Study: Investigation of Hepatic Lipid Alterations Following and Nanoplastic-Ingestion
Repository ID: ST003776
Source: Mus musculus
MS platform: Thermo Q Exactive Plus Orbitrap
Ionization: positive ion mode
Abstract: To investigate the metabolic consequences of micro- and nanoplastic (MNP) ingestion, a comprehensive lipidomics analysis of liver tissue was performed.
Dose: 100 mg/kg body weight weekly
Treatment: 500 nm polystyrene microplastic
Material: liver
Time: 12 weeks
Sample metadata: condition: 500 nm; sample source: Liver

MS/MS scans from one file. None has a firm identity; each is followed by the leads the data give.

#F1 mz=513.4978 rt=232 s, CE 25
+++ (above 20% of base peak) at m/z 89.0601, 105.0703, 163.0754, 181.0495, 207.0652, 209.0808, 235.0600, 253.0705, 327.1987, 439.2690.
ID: Low-mass fragments fit 105.0703 C8H9+, 89.0601 C4H9O2+. Often a marker: 89.0601 (polyethylene glycol unit); isomers are possible.

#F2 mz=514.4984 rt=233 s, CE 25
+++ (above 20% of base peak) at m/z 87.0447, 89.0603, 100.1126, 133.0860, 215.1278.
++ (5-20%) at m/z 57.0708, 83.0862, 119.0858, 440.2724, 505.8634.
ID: Low-mass fragments fit 100.1126 C6H14N+, 89.0603 C4H9O2+, 87.0447 C4H7O2+, 83.0862 C6H11+. Often a marker: 89.0603 (polyethylene glycol unit); isomers are possible.

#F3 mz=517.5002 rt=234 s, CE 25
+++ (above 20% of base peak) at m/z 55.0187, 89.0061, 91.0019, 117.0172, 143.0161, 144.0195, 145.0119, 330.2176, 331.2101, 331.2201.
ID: No confident match or formula.
